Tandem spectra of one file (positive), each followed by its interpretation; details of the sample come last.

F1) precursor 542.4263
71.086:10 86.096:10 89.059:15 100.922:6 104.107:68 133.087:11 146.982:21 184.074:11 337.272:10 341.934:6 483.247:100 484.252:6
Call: The ion is C27H60NO9+. This scan alone may not settle the call. Much of the strong signal is not assigned to this ion. The spectrum may be mixed. Observed at 144 s. Collision energy 30.

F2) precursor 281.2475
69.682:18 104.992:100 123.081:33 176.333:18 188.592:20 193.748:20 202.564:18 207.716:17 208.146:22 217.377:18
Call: Best ion formula, uncertain: C18H33O2+. This scan alone may not settle the call. Much of the strong signal is not assigned to this ion. The spectrum may be mixed. Observed at 145 s. Collision energy 30.

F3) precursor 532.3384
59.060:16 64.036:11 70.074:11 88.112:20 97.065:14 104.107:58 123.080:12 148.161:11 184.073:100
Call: Likely the lipid LPC 19:3 (C27H50NO7P, [M+H]+). This scan alone may not settle the call. The spectrum may be mixed. Observed at 145 s. Collision energy 30.
Peak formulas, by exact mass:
88.112 C5H14N+
97.065 C6H9O+
104.107 C5H14NO+
123.080 C8H11O+
184.073 C5H15NO4P+

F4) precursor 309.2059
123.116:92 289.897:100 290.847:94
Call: Best ion formula, uncertain: C18H29O4+. This scan alone may not settle the call. The spectrum may be mixed. Observed at 145 s. Collision energy 30.

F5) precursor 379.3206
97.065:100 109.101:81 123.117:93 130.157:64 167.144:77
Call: Best ion formula, uncertain: C24H43O3+. The spectrum may be mixed. Observed at 145 s. Collision energy 30.
Peak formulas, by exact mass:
97.065 C6H9O+
109.101 C8H13+
123.117 C9H15+
167.144 C11H19O+
Chance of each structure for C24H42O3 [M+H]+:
15-(3,4-dimethyl-5-propylfuran-2-yl)pentadecanoic acid, CCCc1oc(CCCCCCCCCCCCCCC(=O)O)c(C)c1C (26%)
4-hydroxy-6-nonadecylpyran-2-one, CCCCCCCCCCCCCCCCCCCc1cc(O)cc(=O)o1 (7%)
2-[(Z,2S)-2-hydroxynonadec-10-enyl]-2,3-dihydropyran-6-one, CCCCCCCCC=CCCCCCCCC(O)CC1CC=CC(=O)O1 (5%)
something else (62%)

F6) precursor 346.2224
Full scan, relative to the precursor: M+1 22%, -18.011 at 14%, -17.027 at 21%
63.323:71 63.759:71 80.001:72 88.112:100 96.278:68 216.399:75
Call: Best ion formula, uncertain: C17H32NO6+. This scan alone may not settle the call. Much of the strong signal is not assigned to this ion. Observed at 146 s. Collision energy 30.

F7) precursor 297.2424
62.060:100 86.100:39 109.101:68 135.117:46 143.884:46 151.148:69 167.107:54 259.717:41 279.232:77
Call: Best ion formula, uncertain: C18H33O3+. The spectrum may be mixed. Observed at 146 s. Collision energy 30.
Peak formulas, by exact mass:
109.101 C8H13+
135.117 C10H15+
151.148 C11H19+
167.107 C10H15O2+
279.232 C18H31O2+ (H2O lost)

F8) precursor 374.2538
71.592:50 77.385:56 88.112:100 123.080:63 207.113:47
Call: Best ion formula, uncertain: C19H36NO6+. This scan alone may not settle the call. The spectrum may be mixed. Observed at 146 s. Collision energy 30.
Peak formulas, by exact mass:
88.112 C5H14N+
123.080 C8H11O+

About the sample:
Instrument: Thermo Orbitrap ID-X Tribrid
Run type: pooled QC
Method: positive mode lipidomics, C18
Run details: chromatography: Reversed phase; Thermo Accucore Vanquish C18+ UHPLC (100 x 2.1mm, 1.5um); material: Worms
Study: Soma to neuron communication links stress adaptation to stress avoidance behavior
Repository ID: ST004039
